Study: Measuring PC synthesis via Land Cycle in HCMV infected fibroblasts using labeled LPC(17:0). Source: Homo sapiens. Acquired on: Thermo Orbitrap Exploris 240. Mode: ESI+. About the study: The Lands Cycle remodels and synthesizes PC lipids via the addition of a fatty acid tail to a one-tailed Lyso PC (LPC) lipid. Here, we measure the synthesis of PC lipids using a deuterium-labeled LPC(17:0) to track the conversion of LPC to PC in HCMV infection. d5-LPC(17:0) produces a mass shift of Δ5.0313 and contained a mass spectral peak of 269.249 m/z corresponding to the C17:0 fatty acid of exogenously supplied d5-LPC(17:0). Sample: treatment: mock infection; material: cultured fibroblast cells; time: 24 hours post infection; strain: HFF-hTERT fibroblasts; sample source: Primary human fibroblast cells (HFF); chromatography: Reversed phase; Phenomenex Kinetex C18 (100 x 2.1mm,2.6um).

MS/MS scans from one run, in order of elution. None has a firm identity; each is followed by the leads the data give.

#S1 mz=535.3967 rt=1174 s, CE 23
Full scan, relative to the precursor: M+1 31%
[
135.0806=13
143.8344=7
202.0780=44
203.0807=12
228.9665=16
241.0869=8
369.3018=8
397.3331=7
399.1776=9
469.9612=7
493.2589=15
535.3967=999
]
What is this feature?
Best ion formula, uncertain: C30H56NaO6+. This ion alone may not settle the call.

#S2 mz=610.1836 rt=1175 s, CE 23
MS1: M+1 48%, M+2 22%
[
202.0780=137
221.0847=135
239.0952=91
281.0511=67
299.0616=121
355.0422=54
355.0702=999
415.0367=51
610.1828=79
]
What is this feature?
Reads as siloxane background ion.

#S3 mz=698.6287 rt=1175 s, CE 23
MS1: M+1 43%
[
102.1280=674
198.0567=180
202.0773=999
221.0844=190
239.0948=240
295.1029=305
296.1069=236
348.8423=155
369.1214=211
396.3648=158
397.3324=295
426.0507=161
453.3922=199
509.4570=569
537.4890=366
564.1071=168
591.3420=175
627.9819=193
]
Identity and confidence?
Ion formula C42H84NO6+; adduct and structure open.

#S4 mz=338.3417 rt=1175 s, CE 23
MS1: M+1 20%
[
55.0002=10
66.9438=9
77.9284=9
83.0856=14 (C6H11+)
95.0856=11 (C7H11+)
97.1012=12 (C7H13+)
107.8714=9
111.1167=13 (C8H15+)
135.1176=14 (C10H15+)
153.1274=10 (C10H17O+)
158.8290=11
161.0412=8
170.1546=13 (C10H20NO+)
202.0778=56
212.2008=11 (C13H26NO+)
226.2162=10 (C14H28NO+)
228.9669=22
256.2632=13 (C16H34NO+)
303.3053=57 (C22H39+)
321.3151=97 (C22H41O+)
338.3418=999 (precursor)
]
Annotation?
A weak lead: FA 22:1 amide, C22H43NO, [M+H]+.

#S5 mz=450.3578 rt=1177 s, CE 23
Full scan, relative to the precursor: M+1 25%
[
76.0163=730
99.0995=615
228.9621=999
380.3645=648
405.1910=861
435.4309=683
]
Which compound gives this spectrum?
Best ion formula, uncertain: C27H48NO4+. Much of the strong signal is not assigned to this ion.

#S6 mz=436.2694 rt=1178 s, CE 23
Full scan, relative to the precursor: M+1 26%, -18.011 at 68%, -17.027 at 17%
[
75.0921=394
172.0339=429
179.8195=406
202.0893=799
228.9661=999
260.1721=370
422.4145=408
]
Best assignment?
Best ion formula, uncertain: C24H38NO6+. This scan alone may not settle the call. Much of the strong signal is not assigned to this ion.

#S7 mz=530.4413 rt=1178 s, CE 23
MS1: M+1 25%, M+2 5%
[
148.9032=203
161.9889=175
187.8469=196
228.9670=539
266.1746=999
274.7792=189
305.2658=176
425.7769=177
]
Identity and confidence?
Best ion formula, uncertain: C30H60NO6+. This scan alone may not settle the call. Much of the strong signal is not assigned to this ion.

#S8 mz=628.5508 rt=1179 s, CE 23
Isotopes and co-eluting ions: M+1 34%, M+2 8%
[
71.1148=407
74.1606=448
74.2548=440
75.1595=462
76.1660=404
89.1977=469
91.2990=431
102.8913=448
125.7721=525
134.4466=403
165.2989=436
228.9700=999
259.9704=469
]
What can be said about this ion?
Best ion formula, uncertain: C37H74NO6+. This scan alone may not settle the call. Much of the strong signal is not assigned to this ion.

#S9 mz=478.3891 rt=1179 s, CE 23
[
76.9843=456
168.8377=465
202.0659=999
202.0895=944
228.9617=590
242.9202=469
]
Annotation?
Best ion formula, uncertain: C29H52NO4+. This scan alone may not settle the call. Much of the strong signal is not assigned to this ion. The spectrum may be mixed.

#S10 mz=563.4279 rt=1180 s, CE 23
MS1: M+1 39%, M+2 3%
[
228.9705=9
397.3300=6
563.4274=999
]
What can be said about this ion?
Best ion formula, uncertain: C32H60NaO6+.

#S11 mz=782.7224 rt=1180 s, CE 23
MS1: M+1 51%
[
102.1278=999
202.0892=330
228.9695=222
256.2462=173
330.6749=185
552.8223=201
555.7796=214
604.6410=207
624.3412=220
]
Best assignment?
Ion formula C48H96NO6+; adduct and structure open.

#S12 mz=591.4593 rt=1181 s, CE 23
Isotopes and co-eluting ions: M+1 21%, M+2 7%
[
388.1872=5
425.3618=6 (C26H49O4+)
591.4584=999 (precursor)
]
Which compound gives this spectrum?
Best ion formula, uncertain: C34H64NaO6+.

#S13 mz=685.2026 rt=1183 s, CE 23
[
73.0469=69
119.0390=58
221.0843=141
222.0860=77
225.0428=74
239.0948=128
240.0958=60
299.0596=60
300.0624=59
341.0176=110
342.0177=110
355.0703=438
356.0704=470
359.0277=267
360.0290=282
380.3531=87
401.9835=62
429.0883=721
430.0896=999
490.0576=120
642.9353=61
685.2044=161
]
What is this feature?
Reads as siloxane background ion. The spectrum may be mixed.

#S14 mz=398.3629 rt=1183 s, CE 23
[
57.0699=174 (C4H9+)
71.0855=60 (C5H11+)
72.0888=52
81.0699=128 (C6H9+)
86.1041=35
95.0856=73 (C7H11+)
99.0803=56 (C6H11O+)
116.1069=406 (C6H14NO+)
116.9803=36
121.0795=40
123.8588=38
127.1117=207 (C8H15O+)
128.1149=126
134.1174=548 (C6H16NO2+)
155.1429=114 (C10H19O+)
156.1463=143
228.9628=50
323.2951=86 (C21H39O2+)
380.3519=624 (C24H46NO2+)
398.3630=999 (precursor)
]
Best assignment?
A weak lead: FA 18:1 amide of diisopropanolamine, C24H47NO3, [M+H]+. The spectrum may be mixed.

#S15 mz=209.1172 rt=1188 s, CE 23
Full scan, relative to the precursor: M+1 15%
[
135.0804=761 (C9H11O+)
149.0231=32
209.1171=999 (precursor)
]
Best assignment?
C12H17O3+; most likely C12H16O3 as [M+H]+. No structure assigned.

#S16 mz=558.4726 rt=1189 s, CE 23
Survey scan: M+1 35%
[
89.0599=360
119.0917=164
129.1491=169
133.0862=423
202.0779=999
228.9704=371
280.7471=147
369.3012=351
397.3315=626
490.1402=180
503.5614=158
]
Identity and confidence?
Best ion formula, uncertain: C32H64NO6+.

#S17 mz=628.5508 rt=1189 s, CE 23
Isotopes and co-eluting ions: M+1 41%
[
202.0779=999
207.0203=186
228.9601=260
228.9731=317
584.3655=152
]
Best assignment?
Best ion formula, uncertain: C37H74NO6+.

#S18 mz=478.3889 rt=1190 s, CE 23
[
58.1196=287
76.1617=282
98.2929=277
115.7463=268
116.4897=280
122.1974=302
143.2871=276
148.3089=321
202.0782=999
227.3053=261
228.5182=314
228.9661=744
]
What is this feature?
Best ion formula, uncertain: C29H52NO4+. This scan alone may not settle the call. Much of the strong signal is not assigned to this ion. The spectrum may be mixed.

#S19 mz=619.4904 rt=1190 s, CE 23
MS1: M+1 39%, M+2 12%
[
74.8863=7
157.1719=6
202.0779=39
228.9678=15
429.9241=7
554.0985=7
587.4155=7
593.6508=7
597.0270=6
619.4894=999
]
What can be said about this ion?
Best ion formula, uncertain: C36H68NaO6+. This ion alone may not settle the call.

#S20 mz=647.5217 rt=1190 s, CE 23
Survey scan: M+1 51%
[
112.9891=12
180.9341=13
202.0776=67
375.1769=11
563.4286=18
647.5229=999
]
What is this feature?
Best ion formula, uncertain: C38H72NaO6+. This ion alone may not settle the call.

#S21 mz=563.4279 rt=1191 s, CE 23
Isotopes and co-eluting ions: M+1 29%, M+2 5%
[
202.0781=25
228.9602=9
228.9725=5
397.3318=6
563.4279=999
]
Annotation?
Ion formula C32H60NaO6+; adduct and structure open. This ion alone may not settle the call.

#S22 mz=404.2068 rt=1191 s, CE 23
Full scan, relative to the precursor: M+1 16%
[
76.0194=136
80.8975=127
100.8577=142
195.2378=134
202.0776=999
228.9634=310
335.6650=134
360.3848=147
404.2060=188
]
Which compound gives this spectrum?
Best ion formula, uncertain: C22H30NO6+. This scan alone may not settle the call.
